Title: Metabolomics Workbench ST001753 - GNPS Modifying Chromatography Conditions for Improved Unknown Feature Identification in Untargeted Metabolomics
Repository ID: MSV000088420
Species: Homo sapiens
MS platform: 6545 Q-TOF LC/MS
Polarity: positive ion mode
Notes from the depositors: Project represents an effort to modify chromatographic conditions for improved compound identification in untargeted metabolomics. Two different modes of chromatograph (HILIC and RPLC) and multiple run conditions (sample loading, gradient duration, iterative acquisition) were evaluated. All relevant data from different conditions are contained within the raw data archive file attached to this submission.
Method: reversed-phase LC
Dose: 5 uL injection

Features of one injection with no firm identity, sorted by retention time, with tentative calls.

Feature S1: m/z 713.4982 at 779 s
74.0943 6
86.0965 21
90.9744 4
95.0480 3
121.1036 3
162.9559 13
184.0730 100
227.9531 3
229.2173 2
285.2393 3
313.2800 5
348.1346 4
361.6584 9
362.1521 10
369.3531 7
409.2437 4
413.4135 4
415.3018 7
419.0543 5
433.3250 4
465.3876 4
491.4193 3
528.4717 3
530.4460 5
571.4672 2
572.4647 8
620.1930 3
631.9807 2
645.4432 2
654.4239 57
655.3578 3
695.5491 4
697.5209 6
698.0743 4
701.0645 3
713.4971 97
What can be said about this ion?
Losses from the precursor: C3H9N to 654.4239. By mass alone: 86.0965 C5H12N+.

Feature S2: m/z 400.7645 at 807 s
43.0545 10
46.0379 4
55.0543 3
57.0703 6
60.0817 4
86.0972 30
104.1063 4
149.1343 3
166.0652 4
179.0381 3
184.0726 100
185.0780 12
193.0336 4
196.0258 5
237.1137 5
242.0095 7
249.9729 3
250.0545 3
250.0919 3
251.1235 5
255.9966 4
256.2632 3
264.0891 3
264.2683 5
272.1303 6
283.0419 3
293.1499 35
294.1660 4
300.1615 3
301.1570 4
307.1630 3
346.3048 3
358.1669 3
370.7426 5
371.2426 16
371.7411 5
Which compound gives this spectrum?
By mass alone: 86.0972 C5H12N+, 57.0703 C4H9+, 43.0545 C3H7+.

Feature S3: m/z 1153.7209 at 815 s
224.2330 8
264.2646 9
274.0905 26 C11H16NO7+
292.0992 13 C21H12N2+•
454.1467 6
502.4947 14 C34H64NO+
520.5073 100
521.5103 12
538.5183 36
664.5564 12
682.5626 36 C40H76NO7+
683.5559 19
700.5659 27 C44H76O6+•
726.5633 12
728.5147 9 C36H74NO13+
751.5667 33
753.5617 6 C42H77N2O9+
778.5362 6
783.5767 6
803.5490 5
804.5461 24 C42H78NO13+
844.6052 7
862.6085 11 C42H88NO16+
868.4736 8 C37H74NO21+
991.4613 11
1087.6234 5
1091.0449 8
1107.6396 5
1130.2782 9
1130.7434 10
1135.7064 35 C57H103N2O20+
1136.1390 9
1136.6931 7 C57H102NO21+
1136.8920 5
1137.5946 5
1153.7317 14 precursor
Which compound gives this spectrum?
Likely formula C57H104N2O21 ([M+H]+, ion C57H105N2O21+). (p = 0.80).
Candidates for C57H104N2O21 [M+H]+, with the chance of each: GM3 d18:1/16:0, CCCCCCCCCCCCCC=CC(O)C(COC1OC(CO)C(OC2OC(CO)C(O)C(OC3(C(=O)O)CC(O)C(NC(C)=O)C(C(O)C(O)CO)O3)C2O)C(O)C1O)NC(=O)CCCCCCCCCCCCCCC (0.38); GM3 d18:0/16:1, CCCCCCC=CCCCCCCCC(=O)NC(COC1OC(CO)C(OC2OC(CO)C(O)C(OC3(C(=O)O)CC(O)C(NC(C)=O)C(C(O)C(O)CO)O3)C2O)C(O)C1O)C(O)CCCCCCCCCCCCCCC (0.10); GM3 d20:1/14:0, CCCCCCCCCCCCCCCC=CC(O)C(COC1OC(CO)C(OC2OC(CO)C(O)C(OC3(C(=O)O)CC(O)C(NC(C)=O)C(C(O)C(O)CO)O3)C2O)C(O)C1O)NC(=O)CCCCCCCCCCCCC (0.08); GM3 d20:0/14:1, CCCCC=CCCCCCCCC(=O)NC(COC1OC(CO)C(OC2OC(CO)C(O)C(OC3(C(=O)O)CC(O)C(NC(C)=O)C(C(O)C(O)CO)O3)C2O)C(O)C1O)C(O)CCCCCCCCCCCCCCCCC (0.05); not listed (0.39)

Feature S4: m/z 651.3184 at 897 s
247.9402 6
288.8304 2
307.0264 20
337.9050 2
341.1700 4
353.0284 22
353.9942 6
378.9030 3
468.7690 3
525.3201 7
540.2539 6 C37H34NO3+
553.3155 6 C34H41N4O3+
563.2664 8 C34H35N4O4+
573.2814 8
605.3207 2
619.2909 100 C37H39N4O5+
619.8335 3
620.2859 15
Annotation?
Best ion formula, uncertain: C38H43N4O6+. (p = 0.77).
Candidates for C38H42N4O6 [M+H]+, with the chance of each: C=Cc1c2[nH]c(c1C)C=C1NC(=C3c4[nH]c(c(C)c4C(=O)C3C(=O)OC)C=c3[nH]c(c(C=O)c3CC)=C2)C(CCC(=O)OCCC)C1C (0.10); CCc1c(C)c2cc3[nH]c(cc4nc(c5c6nc(cc1[nH]2)C(C)=C6C1(C5)OCCO1)C(CCC(=O)OC)C4C)c(C)c3C=CC(=O)OC (0.04); not listed (0.86)

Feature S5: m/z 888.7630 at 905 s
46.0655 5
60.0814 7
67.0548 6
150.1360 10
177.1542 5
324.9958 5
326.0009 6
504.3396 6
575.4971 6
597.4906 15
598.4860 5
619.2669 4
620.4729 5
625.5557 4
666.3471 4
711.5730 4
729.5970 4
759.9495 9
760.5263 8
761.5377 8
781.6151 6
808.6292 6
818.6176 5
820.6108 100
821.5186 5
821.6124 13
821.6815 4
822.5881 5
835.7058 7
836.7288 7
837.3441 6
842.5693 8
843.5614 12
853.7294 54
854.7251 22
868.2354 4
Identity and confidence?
By mass alone: 67.0548 C5H7+, 60.0814 C3H10N+.

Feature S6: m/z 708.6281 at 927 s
46.0656 100
71.0866 6 C5H11+
135.1135 10
147.1120 4
151.1102 7
175.1425 3
193.1941 8 C14H25+
216.9156 3
226.9506 6
233.2206 5
287.2758 6
295.2230 7
300.3164 6
369.3493 35 C27H45+
370.3488 6 C26H44N+
377.9003 5
452.3764 2
504.8672 6
555.2623 6
557.2584 8
573.4160 8
603.5305 4
607.3895 4
608.3875 3
611.1974 3
640.6528 6
641.4969 10
645.5348 4
662.4832 2
663.4532 18
667.4460 2
668.0019 2
Best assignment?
Best ion formula, uncertain: C47H82NO3+. (p = 0.74)

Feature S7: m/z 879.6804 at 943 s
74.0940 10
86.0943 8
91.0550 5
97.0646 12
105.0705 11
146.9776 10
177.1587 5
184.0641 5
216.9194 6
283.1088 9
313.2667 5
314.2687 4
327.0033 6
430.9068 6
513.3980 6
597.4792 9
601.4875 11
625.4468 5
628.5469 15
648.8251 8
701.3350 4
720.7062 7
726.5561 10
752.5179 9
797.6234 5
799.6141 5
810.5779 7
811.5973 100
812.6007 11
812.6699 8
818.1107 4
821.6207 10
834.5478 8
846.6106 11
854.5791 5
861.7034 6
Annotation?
By mass alone: 105.0705 C8H9+, 91.0550 C7H7+.

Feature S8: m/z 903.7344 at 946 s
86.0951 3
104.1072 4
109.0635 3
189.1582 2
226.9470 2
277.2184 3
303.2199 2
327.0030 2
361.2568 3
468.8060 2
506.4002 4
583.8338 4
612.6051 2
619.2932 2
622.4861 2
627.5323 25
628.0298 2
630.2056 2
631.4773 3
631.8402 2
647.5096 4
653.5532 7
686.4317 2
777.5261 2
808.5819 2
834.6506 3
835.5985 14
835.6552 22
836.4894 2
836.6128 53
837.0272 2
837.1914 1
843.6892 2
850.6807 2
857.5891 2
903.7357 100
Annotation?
By mass alone: 104.1072 C5H14NO+, 86.0951 C5H12N+.
